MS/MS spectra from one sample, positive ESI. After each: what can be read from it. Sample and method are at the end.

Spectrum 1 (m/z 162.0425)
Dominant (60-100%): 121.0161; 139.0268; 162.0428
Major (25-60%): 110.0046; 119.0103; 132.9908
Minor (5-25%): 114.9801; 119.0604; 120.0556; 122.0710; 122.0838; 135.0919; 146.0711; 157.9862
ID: Formula: undetermined. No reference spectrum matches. Observed at 359 s.

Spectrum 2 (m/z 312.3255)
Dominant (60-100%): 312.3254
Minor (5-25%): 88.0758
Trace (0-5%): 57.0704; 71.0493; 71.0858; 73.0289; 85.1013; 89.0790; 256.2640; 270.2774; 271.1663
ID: [M+H]+ of C20H41NO; a weak lead is N-hexadecylbutanamide, CCCCCCCCCCCCCCCCNC(=O)CCC or something close to it. Confidence 0.51. Observed at 354 s.
Fragment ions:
- 57.0704: C4H9+
- 71.0493: C4H7O+
- 71.0858: C5H11+
- 88.0758: C4H10NO+
- 256.2640: C16H34NO+ loss of C4H8
- 312.3254: C20H42NO+ (precursor)
Possible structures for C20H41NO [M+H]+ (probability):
- N-hexadecylbutanamide, CCCCCCCCCCCCCCCCNC(=O)CCC 0.35
- N-hexadecyl-2-methylpropanamide, CCCCCCCCCCCCCCCCNC(=O)C(C)C 0.04
- other 0.61

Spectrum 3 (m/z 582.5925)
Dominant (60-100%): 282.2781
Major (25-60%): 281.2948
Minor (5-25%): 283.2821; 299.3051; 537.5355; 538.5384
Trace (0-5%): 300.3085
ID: Likely N-[2-(hexadecanoylamino)ethyl]octadecanamide, CCCCCCCCCCCCCCCCCC(=O)NCCNC(=O)CCCCCCCCCCCCCCC or a close isomer (C36H72N2O2, [M+NH4]+). Confidence 0.72. Observed at 357 s.
Fragment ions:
- 281.2948: C18H37N2+
- 282.2781: C18H36NO+
- 299.3051: C18H39N2O+
- 537.5355: C34H69N2O2+ loss of C2H7N
Possible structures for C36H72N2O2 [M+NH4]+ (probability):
- N-[2-(hexadecanoylamino)ethyl]octadecanamide, CCCCCCCCCCCCCCCCCC(=O)NCCNC(=O)CCCCCCCCCCCCCCC 0.72
- other 0.28

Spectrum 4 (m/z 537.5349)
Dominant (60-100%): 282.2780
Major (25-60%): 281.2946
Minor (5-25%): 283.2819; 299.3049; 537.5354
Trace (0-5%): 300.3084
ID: [M+H]+ of C34H68N2O2; a weak lead is N-[2-(hexadecanoylamino)ethyl]hexadecanamide, CCCCCCCCCCCCCCCC(=O)NCCNC(=O)CCCCCCCCCCCCCCC or something close to it. Confidence 0.68. Observed at 361 s.
Fragment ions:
- 281.2946: C18H37N2+
- 282.2780: C18H36NO+
- 299.3049: C18H39N2O+
- 537.5354: C34H69N2O2+ (precursor)
Possible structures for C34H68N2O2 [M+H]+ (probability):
- N-[2-(hexadecanoylamino)ethyl]hexadecanamide, CCCCCCCCCCCCCCCC(=O)NCCNC(=O)CCCCCCCCCCCCCCC 0.68
- other 0.32

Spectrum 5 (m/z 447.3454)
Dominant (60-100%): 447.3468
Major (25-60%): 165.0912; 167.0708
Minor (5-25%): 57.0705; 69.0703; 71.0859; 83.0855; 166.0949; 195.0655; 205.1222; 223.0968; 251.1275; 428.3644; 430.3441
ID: Best ion formula, uncertain: C28H47O4+. This scan alone may not settle the call. Confidence 0.88. Observed at 350 s.
Fragment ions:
- 57.0705: C4H9+
- 69.0703: C5H9+
- 71.0859: C5H11+
- 83.0855: C6H11+
- 165.0912: C10H13O2+
- 167.0708: C9H11O3+
- 195.0655: C10H11O4+
- 205.1222: C13H17O2+
- 223.0968: C12H15O4+
- 251.1275: C14H19O4+ loss of C14H28
- 430.3441: C28H46O3+•
- 447.3468: C28H47O4+ (precursor)

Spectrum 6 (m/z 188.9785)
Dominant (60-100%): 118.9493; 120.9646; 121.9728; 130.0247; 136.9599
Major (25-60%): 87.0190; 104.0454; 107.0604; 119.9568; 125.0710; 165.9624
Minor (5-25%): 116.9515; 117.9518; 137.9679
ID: Reads as inorganic or metal-containing ion. Confidence 0.80. Observed at 358 s.

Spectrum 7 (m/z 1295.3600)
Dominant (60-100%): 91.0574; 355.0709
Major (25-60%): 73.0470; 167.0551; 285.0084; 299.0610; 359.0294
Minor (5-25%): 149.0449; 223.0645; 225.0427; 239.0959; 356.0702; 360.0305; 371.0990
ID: Reads as siloxane background ion. Confidence 0.95. Observed at 352 s.

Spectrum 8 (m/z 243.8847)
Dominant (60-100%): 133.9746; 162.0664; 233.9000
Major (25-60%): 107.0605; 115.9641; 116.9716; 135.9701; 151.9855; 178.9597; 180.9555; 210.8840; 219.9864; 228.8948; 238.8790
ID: Reads as inorganic or metal-containing ion. Confidence 0.80. Observed at 354 s.

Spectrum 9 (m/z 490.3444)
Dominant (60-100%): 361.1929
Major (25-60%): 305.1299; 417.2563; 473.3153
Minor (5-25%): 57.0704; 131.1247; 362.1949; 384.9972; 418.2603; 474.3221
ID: Best ion formula, uncertain: C29H49NO3P+. This scan alone may not settle the call. Confidence 0.77. Observed at 358 s.
Fragment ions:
- 57.0704: C4H9+
- 305.1299: C17H22O3P+ loss of C12H27N
- 361.1929: C21H30O3P+ loss of C8H19N
- 417.2563: C25H38O3P+ loss of C4H11N
- 473.3153: C29H46O3P+ loss of NH3
Possible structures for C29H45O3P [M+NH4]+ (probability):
- bis(2,4-ditert-butylphenyl) methyl phosphite, COP(Oc1ccc(C(C)(C)C)cc1C(C)(C)C)Oc1ccc(C(C)(C)C)cc1C(C)(C)C 0.29
- CC(C)(C)c1ccc(OP(C)(=O)Oc2ccc(C(C)(C)C)cc2C(C)(C)C)c(C(C)(C)C)c1 0.08
- other 0.63

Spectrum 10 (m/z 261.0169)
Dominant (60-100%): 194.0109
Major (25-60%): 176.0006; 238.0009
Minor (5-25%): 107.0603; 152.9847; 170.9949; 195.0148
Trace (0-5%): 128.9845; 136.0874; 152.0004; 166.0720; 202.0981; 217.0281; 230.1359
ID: Formula candidates: C8H9N2O6S+, score 0.65; C11H6ClN4O2+, score 0.28. Top candidate: [M+H]+ of C8H8N2O6S. If C8H9N2O6S+: assigned ions: 194.0109 C5H8NO5S+, 176.0006 C5H6NO4S+, 152.9847 C3H5O5S+, 128.9845 CH5O5S+, 107.0603 C6H7N2+. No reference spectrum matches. Observed at 360 s.

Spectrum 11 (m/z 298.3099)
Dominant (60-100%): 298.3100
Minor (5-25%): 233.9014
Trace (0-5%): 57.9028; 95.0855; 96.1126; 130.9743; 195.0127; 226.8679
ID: Best ion formula, uncertain: C19H40NO+. Observed at 354 s.

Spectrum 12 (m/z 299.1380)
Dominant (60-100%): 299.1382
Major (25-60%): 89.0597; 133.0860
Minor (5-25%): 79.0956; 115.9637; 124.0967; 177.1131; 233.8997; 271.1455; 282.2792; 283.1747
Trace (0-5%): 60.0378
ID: Ion C17H19N2O3+, likely [M+H]+ of C17H18N2O3; structure open. This scan alone may not settle the call. Confidence 0.83. Observed at 356 s.
Fragment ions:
- 271.1455: C16H19N2O2+ loss of CO
- 299.1382: C17H19N2O3+ (precursor)

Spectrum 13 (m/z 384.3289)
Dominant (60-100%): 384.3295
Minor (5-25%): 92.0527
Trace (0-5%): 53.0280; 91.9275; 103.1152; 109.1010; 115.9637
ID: Low-mass fragments fit 109.1010 C8H13+. Formula candidates: C23H46NOS+, score 0.09. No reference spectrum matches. Observed at 351 s.

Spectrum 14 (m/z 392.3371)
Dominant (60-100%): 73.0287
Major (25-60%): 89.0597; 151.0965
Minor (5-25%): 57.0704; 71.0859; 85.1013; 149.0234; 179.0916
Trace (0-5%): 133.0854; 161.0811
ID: Ion C21H46NO5+, likely [M+NH4]+ of C21H42O5; structure open. Confidence 0.78. Observed at 349 s.
Fragment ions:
- 57.0704: C4H9+
- 71.0859: C5H11+
- 73.0287: C3H5O2+
- 85.1013: C6H13+
- 151.0965: C6H15O4+
- 179.0916: C7H15O5+
Possible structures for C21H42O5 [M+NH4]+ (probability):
- CCCCCCCCCCCCCCOCCOCCOCCOC=O (in silico) 0.19
- other 0.81

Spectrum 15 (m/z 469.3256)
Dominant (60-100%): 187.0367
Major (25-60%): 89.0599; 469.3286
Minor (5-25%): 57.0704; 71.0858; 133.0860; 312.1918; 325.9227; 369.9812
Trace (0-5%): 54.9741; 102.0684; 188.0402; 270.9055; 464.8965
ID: Low-mass fragments fit 89.0599 C4H9O2+, 71.0858 C5H11+, 57.0704 C4H9+. Possible markers: 89.0599 (polyethylene glycol unit). Formula: undetermined. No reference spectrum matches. Observed at 349 s.

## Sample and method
Sample origin: Mus musculus
MS platform: Q Exactive
Preparation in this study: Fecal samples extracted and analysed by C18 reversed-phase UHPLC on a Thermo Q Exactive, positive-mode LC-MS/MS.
Method: C18 RP UHPLC, Q Exactive, positive mode
Latitude and longitude as deposited: 42.06 N, 87.67 W
Material: feces
Treatment: sleep disruption
Strain: C57BL/6N
Time: before sleep disruption
Medium: high-fat diet
Data set: ONR MouseStudy
Repository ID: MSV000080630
